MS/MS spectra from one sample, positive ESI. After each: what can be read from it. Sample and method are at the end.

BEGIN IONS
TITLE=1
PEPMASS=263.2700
104.9925 11
123.0807 2
132.1387 100 C7H18NO+
146.1547 3
203.1073 2
217.1227 2
245.1183 2
245.1546 6
END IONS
Tentative composition C14H35N2O2+. tR 13.7 min.

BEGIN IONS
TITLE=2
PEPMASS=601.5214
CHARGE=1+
93.0699 16 C7H9+
95.0856 39 C7H11+
97.1012 12 C7H13+
107.0857 15 C8H11+
109.1014 26 C8H13+
119.0858 5 C9H11+
121.1015 19 C9H13+
123.1172 15 C9H15+
133.1015 6 C10H13+
135.1173 16 C10H15+
137.1331 7 C10H17+
149.1329 8 C11H17+
161.1330 5 C12H17+
163.1487 14 C12H19+
239.2380 7 C16H31O+
263.2379 8 C18H31O+
265.2535 7 C18H33O+
601.5210 100 C39H69O4+ (precursor)
END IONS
Ion C39H69O4+, likely [M+H-H2O]+ of C39H70O5; structure open. tR 15.8 min.

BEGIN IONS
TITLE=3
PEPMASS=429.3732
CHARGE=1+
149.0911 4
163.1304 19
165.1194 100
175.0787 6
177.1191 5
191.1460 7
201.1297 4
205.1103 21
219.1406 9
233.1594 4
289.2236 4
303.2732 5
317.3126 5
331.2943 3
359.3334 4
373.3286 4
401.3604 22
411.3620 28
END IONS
Tentative composition C29H49O2+. Some main peaks are unassigned, so the spectrum may be mixed. tR 16.1 min.

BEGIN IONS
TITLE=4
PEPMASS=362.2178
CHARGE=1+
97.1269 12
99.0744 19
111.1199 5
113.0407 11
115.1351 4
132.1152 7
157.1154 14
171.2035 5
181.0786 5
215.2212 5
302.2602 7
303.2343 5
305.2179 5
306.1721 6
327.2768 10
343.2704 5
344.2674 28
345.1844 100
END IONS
Ion formula C17H32NO7+; adduct and structure open. A better scan would help confirm this. tR 12.7 min.

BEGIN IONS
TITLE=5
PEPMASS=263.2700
104.9924 10
132.1386 100 C7H18NO+
146.1543 2
245.1181 3
245.1544 5
END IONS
Tentative composition C14H35N2O2+. tR 15.2 min.

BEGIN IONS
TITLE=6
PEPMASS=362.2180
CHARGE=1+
99.0752 17
101.1260 10
111.1260 5
113.1308 8
115.0808 9
123.0813 8 C8H11O+
132.1558 11
133.1379 6
157.1581 11 C10H21O+
232.2918 7
243.2844 5
285.2916 9
302.2700 5
311.2811 6
317.3441 6
327.1806 8 C17H27O6+
344.3825 31
345.1902 100 C17H29O7+
END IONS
Ion C17H32NO7+, likely [M+NH4]+ of C17H28O7; structure open. A better scan would help confirm this. tR 15.5 min.

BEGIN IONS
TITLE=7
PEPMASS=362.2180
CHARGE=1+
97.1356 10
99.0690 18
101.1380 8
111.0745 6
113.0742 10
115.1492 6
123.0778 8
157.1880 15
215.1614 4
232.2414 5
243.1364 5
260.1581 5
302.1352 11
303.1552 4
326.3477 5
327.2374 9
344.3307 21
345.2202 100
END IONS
Ion formula C17H32NO7+; adduct and structure open. A better scan would help confirm this. tR 13.6 min.

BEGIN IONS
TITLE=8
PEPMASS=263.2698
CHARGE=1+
104.9925 10
123.0806 3
132.1388 100 C7H18NO+
137.0968 2
203.1078 2
217.1597 3
245.1172 2
245.1542 4
245.2274 2
END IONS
Tentative composition C14H35N2O2+. tR 14.4 min.

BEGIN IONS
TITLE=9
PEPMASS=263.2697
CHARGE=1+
104.9925 11
123.0812 2
132.1387 100 C7H18NO+
146.1544 2
203.1072 3
217.1599 3
245.1177 3
245.1544 5
245.2273 3
END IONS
Tentative composition C14H35N2O2+. tR 13.2 min.

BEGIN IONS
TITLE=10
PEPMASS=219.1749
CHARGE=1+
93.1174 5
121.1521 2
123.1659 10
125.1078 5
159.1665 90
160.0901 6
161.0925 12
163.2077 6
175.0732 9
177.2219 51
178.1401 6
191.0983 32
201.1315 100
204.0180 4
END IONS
Tentative composition C15H23O+. A better scan would help confirm this. Some main peaks are unassigned, so the spectrum may be mixed. tR 14.5 min.

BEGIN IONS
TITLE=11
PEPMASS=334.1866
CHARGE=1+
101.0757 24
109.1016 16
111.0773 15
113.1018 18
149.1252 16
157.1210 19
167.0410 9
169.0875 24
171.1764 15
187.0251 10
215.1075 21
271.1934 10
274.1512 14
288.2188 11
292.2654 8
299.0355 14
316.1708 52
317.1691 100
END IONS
Ion formula C15H28NO7+; adduct and structure open. A better scan would help confirm this. tR 13.7 min.

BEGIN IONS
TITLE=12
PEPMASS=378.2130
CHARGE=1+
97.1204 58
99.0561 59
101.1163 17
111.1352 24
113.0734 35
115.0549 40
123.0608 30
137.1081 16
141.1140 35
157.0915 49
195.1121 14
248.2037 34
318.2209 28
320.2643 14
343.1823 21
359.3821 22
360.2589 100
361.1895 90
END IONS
Fragments with one fitting formula: 137.1081 C8H13N2+, 115.0549 C9H7+, 99.0561 C4H7N2O+. No confident formula. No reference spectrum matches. tR 15.4 min.

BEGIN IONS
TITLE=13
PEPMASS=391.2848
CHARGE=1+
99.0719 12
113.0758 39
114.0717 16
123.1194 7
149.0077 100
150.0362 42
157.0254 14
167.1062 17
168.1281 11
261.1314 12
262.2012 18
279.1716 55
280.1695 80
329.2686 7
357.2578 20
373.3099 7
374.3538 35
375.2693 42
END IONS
Tentative composition C24H39O4+. Some main peaks are unassigned, so the spectrum may be mixed. tR 14.8 min.

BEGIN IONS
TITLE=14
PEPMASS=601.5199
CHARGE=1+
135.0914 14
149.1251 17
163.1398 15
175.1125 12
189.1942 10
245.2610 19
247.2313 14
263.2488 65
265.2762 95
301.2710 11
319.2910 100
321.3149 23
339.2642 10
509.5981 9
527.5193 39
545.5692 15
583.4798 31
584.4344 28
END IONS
Tentative composition C39H69O4+. A better scan would help confirm this. tR 15.4 min.

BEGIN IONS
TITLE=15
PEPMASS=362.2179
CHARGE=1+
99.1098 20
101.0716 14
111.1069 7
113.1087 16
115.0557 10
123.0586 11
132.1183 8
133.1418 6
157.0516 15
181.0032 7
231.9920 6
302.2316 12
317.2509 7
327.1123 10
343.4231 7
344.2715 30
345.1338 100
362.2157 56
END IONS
Ion formula C17H32NO7+; adduct and structure open. A better scan would help confirm this. tR 14.1 min.

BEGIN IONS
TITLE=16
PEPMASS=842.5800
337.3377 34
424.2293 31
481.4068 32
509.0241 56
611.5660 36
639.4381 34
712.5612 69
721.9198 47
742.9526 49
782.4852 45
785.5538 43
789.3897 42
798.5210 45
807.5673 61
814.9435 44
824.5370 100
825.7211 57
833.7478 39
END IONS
Tentative composition C50H76N5O6+. This ion alone may not settle the call. tR 14.6 min.

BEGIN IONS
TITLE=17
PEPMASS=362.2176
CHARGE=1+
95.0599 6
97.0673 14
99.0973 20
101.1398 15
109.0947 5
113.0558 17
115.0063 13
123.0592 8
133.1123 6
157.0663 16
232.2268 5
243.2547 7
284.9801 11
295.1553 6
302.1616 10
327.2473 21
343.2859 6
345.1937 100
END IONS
Ion formula C17H32NO7+; adduct and structure open. A better scan would help confirm this. tR 14.9 min.

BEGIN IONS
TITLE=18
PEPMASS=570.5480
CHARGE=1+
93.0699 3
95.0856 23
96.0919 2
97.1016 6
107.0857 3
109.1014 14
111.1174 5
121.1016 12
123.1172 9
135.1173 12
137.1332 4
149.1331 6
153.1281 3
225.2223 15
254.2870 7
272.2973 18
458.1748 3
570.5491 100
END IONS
Fragments with one fitting formula: 153.1281 C10H17O+, 149.1331 C11H17+, 137.1332 C10H17+, 135.1173 C10H15+, 123.1172 C9H15+, 121.1016 C9H13+, 111.1174 C8H15+, 109.1014 C8H13+, 107.0857 C8H11+, 97.1016 C7H13+, 95.0856 C7H11+, 93.0699 C7H9+. No confident formula. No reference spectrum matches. tR 15.8 min.

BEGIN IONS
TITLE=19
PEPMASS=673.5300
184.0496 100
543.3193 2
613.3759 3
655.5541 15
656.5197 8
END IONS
Probably SM 32:2;O2, C37H73N2O6P, as [M+H]+. A better scan would help confirm this. tR 14.1 min.

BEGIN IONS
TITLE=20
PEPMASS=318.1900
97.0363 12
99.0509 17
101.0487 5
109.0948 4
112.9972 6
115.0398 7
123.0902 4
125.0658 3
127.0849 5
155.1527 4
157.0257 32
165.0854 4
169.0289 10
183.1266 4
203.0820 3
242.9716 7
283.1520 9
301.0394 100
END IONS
Ion formula C15H28NO6+; adduct and structure open. A better scan would help confirm this. Some main peaks are unassigned, so the spectrum may be mixed. tR 12.9 min.

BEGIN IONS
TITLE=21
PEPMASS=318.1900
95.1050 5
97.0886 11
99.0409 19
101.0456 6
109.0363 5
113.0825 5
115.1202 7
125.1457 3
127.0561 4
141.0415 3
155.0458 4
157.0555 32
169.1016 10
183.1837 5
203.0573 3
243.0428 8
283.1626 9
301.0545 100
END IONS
Ion formula C15H28NO6+; adduct and structure open. A better scan would help confirm this. Some main peaks are unassigned, so the spectrum may be mixed. tR 13.4 min.

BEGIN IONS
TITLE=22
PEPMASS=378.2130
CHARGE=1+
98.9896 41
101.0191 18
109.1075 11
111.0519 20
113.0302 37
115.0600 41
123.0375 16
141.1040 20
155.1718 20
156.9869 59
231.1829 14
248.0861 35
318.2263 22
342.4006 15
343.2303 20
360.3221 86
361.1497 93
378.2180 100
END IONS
Tentative composition C17H32NO8+. A better scan would help confirm this. tR 13.5 min.

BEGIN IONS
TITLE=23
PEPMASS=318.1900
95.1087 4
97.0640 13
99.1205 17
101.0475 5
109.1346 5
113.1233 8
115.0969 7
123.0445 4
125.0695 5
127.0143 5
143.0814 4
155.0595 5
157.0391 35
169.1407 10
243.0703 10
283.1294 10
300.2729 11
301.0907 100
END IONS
Ion formula C15H28NO6+; adduct and structure open. A better scan would help confirm this. Some main peaks are unassigned, so the spectrum may be mixed. tR 14.7 min.

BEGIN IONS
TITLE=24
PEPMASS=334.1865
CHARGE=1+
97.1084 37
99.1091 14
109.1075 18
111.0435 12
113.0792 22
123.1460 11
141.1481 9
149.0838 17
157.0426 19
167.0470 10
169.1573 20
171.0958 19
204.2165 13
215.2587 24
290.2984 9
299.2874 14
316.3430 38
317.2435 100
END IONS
Tentative composition C15H28NO7+. A better scan would help confirm this. Some main peaks are unassigned, so the spectrum may be mixed. tR 12.6 min.

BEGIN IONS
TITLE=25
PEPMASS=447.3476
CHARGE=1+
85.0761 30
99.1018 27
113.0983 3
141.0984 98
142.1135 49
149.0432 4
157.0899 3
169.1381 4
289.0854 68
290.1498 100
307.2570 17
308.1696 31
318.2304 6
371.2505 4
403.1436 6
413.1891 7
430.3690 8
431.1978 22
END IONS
Tentative composition C28H47O4+. A better scan would help confirm this. Some main peaks are unassigned, so the spectrum may be mixed. tR 15.5 min.

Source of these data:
MS platform: LTQ Velos ETD
Method: LC-MS/MS lipidomics positive mode
Run type: pooled QC
Data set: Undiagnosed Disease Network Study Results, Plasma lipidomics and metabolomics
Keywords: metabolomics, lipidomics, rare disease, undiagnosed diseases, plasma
